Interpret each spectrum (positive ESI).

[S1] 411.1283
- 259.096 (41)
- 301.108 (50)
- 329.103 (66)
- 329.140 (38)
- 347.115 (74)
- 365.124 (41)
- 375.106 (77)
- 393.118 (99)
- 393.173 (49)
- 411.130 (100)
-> C19H23O10+; most likely C19H22O10 as [M+H]+. No structure assigned. Estimated probability 0.84. RT = 3.2 min.
Peak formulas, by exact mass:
- 259.096 = C15H15O4+
- 301.108 = C17H17O5+
- 329.103 = C18H17O6+
- 365.124 = C18H21O8+
- 393.118 = C19H21O9+
- 411.130 = C19H23O10+ precursor

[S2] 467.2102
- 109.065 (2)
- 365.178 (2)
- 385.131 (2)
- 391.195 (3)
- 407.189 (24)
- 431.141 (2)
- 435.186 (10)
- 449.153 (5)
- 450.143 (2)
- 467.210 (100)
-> Losses from the precursor: C2H4O2 to 407.189. Low-mass fragments fit 109.065 C7H9O+. RT = 3.3 min

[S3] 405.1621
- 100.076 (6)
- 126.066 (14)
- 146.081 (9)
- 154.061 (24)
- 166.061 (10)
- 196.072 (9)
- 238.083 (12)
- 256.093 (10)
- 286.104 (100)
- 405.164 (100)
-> Candidate ion formulas, none certain: C15H25N4O9+ (score 0.15, explains 97%). Low-mass fragments fit 154.061 C6H8N3O2+, 146.081 C6H12NO3+, 126.066 C5H8N3O+, 100.076 C5H10NO+. RT = 3.0 min

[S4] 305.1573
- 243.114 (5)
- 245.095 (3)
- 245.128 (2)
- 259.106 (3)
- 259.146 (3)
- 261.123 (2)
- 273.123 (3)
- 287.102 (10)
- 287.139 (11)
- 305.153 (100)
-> No annotation. RT = 3.0 min

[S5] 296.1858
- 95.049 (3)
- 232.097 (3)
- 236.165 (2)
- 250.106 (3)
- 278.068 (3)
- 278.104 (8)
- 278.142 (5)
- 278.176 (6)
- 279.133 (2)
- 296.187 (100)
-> Ion formula probably C16H26NO4+. RT = 3.0 min

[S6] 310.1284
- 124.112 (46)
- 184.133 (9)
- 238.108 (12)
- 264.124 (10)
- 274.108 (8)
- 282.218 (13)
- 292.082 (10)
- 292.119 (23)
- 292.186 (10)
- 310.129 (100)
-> Composition C15H20NO6+; not identified further. This scan alone may not settle the call. Estimated probability 0.96. RT = 2.9 min.
Peak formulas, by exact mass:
- 124.112 = C8H14N+
- 238.108 = C12H16NO4+
- 264.124 = C14H18NO4+
- 274.108 = C15H16NO4+
- 292.119 = C15H18NO5+
- 310.129 = C15H20NO6+ precursor

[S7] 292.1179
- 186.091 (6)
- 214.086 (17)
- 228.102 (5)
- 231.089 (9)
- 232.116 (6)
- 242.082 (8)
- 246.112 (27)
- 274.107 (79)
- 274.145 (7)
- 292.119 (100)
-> C15H18NO5+; most likely C15H17NO5 as [M+H]+. No structure assigned. Estimated probability 0.85. RT = 3.2 min.
Peak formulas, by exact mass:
- 186.091 = C12H12NO+
- 214.086 = C13H12NO2+
- 228.102 = C14H14NO2+
- 231.089 = C13H13NO3+•
- 242.082 = C14H12NO3+
- 246.112 = C14H16NO3+
- 274.107 = C15H16NO4+
- 292.119 = C15H18NO5+ precursor

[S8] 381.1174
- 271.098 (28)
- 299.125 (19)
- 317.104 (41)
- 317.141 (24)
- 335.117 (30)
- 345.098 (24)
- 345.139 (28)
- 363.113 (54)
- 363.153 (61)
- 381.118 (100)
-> Ion formula probably C18H21O9+. Estimated probability 0.58. RT = 3.3 min.
Peak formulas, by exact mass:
- 271.098 = C16H15O4+
- 345.098 = C18H17O7+
- 381.118 = C18H21O9+ precursor

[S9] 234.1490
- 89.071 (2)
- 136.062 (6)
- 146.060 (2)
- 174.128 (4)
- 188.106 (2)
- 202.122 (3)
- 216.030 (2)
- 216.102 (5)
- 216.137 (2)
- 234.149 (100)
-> Composition C14H20NO2+; not identified further. RT = 3.0 min

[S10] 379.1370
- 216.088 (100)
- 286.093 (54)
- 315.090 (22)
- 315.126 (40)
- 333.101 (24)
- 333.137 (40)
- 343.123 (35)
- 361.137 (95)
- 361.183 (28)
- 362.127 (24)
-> Ion formula probably C15H19N6O6+. This scan alone may not settle the call. RT = 3.0 min

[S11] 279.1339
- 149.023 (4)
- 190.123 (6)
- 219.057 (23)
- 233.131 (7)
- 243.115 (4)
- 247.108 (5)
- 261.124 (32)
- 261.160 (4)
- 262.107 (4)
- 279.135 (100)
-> Ion formula probably C14H19N2O4+. This scan alone may not settle the call. Estimated probability 0.90. RT = 2.9 min.
Peak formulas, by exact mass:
- 149.023 = C8H5O3+
- 190.123 = C12H16NO+
- 247.108 = C13H15N2O3+
- 261.124 = C14H17N2O3+
- 262.107 = C14H16NO4+
- 279.135 = C14H19N2O4+ precursor

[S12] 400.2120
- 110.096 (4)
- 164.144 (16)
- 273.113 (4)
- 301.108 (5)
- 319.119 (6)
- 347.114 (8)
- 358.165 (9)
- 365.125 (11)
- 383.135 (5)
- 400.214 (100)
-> Losses from the precursor: C3H6 to 358.165. Low-mass fragments fit 164.144 C11H18N+, 110.096 C7H12N+. RT = 3.3 min

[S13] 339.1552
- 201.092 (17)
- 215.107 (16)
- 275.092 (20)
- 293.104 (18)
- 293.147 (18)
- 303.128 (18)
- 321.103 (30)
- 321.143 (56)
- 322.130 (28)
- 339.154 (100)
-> Composition C16H23N2O6+; not identified further. This scan alone may not settle the call. Estimated probability 0.92. RT = 3.2 min.
Peak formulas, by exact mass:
- 201.092 = C13H13O2+
- 215.107 = C14H15O2+
- 275.092 = C15H15O5+
- 322.130 = C16H20NO6+
- 339.154 = C16H23N2O6+ precursor
Ranked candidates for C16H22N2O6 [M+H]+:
- Pyriferine b, C=C1CCC(OC)C(=O)C1=C(O)C1(C)NC(=O)CCC(N)C(=O)O1 (11%)
- other (89%)

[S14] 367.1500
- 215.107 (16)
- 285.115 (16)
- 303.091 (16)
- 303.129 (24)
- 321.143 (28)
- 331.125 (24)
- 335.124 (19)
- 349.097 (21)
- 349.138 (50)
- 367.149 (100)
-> Ion formula probably C17H23N2O7+. This scan alone may not settle the call. Estimated probability 0.79. RT = 2.9 min.
Peak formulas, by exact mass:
- 215.107 = C14H15O2+
- 335.124 = C16H19N2O6+
- 367.149 = C17H23N2O7+ precursor

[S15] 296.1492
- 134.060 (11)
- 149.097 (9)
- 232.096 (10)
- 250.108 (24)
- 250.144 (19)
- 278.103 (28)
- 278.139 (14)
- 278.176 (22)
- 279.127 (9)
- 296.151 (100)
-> C15H22NO5+; most likely C15H21NO5 as [M+H]+. No structure assigned. Estimated probability 0.87. RT = 3.3 min.
Peak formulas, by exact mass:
- 134.060 = C8H8NO+
- 149.097 = C10H13O+
- 232.096 = C13H14NO3+
- 250.108 = C13H16NO4+
- 250.144 = C14H20NO3+
- 278.139 = C15H20NO4+
- 296.151 = C15H22NO5+ precursor

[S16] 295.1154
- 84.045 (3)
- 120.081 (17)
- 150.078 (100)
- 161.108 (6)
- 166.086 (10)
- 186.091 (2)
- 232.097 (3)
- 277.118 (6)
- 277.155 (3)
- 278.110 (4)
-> Low-mass fragments fit 166.086 C9H12NO2+, 161.108 C10H13N2+, 150.078 C6H8N5+, 120.081 C8H10N+. RT = 3.1 min

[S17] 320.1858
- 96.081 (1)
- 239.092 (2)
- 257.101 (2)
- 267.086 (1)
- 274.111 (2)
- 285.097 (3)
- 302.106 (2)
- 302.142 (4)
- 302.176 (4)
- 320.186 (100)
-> Composition C18H26NO4+; not identified further. RT = 3.2 min

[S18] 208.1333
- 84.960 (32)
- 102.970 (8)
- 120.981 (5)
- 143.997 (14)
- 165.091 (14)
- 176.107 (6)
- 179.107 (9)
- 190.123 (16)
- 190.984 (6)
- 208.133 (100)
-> Composition C12H18NO2+; not identified further. RT = 3.1 min

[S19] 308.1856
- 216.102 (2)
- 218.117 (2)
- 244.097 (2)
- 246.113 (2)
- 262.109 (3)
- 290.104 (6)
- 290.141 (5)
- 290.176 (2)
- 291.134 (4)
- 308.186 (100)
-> Composition C17H26NO4+; not identified further. This scan alone may not settle the call. RT = 3.0 min

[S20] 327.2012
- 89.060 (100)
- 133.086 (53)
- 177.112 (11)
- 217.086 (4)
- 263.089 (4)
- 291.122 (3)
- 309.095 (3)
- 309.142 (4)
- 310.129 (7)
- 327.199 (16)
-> [M+H]+ of C14H30O8; probably heptaethylene glycol, OCCOCCOCCOCCOCCOCCOCCO or a near isomer. Estimated probability 0.70. RT = 3.3 min.
Peak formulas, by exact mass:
- 89.060 = C4H9O2+
- 133.086 = C6H13O3+
- 177.112 = C8H17O4+
- 327.199 = C14H31O8+ precursor
Ranked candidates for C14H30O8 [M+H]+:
- heptaethylene glycol, OCCOCCOCCOCCOCCOCCOCCO (14%)
- other (86%)

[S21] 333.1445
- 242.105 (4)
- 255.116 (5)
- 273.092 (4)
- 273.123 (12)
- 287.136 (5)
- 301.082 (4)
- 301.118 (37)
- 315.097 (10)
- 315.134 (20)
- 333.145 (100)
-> C17H21N2O5+; most likely C17H20N2O5 as [M+H]+. No structure assigned. Estimated probability 0.83. RT = 3.0 min.
Peak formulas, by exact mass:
- 242.105 = C14H14N2O2+•
- 273.123 = C15H17N2O3+
- 301.118 = C16H17N2O4+
- 315.134 = C17H19N2O4+
- 333.145 = C17H21N2O5+ precursor

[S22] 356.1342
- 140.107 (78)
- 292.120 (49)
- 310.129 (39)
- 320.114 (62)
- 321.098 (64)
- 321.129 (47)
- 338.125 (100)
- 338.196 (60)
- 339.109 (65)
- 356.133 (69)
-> Composition C16H22NO8+; not identified further. RT = 3.0 min

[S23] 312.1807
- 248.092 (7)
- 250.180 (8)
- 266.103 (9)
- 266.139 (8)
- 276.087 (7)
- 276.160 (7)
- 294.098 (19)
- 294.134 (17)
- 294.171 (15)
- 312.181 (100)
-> Ion formula probably C16H26NO5+. RT = 3.3 min

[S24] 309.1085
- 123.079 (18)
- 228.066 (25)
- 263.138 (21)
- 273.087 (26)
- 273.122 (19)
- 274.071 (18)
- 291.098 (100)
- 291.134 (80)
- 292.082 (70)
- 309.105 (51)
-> Ion formula probably C14H17N2O6+. Estimated probability 0.89. RT = 3.1 min.
Peak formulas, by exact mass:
- 228.066 = C13H10NO3+
- 273.087 = C14H13N2O4+
- 274.071 = C14H12NO5+
- 291.098 = C14H15N2O5+
- 292.082 = C14H14NO6+

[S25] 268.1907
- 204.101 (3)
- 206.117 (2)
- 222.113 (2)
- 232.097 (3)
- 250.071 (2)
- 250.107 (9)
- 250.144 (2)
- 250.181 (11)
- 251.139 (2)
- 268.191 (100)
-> Ion formula probably C15H26NO3+. RT = 2.9 min

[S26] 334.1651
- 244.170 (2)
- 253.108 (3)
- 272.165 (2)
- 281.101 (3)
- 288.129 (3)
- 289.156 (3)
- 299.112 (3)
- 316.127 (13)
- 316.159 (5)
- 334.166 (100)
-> Ion formula probably C18H24NO5+. This scan alone may not settle the call. RT = 3.0 min

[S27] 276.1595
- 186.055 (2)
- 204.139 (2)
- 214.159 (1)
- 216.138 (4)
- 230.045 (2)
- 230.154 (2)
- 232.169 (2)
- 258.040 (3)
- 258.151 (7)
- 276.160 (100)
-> Ion formula probably C16H22NO3+. RT = 2.9 min

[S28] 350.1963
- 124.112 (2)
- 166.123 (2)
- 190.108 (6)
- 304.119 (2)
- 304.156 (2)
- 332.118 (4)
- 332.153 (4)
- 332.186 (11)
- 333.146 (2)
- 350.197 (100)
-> Ion formula probably C19H28NO5+. This scan alone may not settle the call. Estimated probability 0.83. RT = 3.0 min.
Peak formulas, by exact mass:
- 124.112 = C8H14N+
- 166.123 = C10H16NO+
- 190.108 = C8H16NO4+
- 332.186 = C19H26NO4+
- 350.197 = C19H28NO5+ precursor

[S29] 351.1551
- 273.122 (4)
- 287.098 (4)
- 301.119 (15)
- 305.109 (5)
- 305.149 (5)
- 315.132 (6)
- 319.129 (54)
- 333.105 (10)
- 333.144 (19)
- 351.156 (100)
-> Ion formula probably C17H23N2O6+. Estimated probability 0.85. RT = 2.9 min.
Peak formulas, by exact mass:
- 301.119 = C16H17N2O4+
- 319.129 = C16H19N2O5+
- 333.144 = C17H21N2O5+
- 351.156 = C17H23N2O6+ precursor

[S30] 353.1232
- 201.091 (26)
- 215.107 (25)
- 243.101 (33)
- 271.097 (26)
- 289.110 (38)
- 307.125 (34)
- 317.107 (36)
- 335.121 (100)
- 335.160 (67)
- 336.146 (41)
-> Ion formula probably C17H21O8+. RT = 3.1 min

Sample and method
Source given for the study: environmental samples
MS platform: Q Exactive
Extract: solid phase extraction (PPL), methanol
Material: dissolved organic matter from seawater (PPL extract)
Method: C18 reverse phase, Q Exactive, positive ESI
Dataset: Lab ETNP 2017 and 2018
Tags: DOM, marine metabolomes
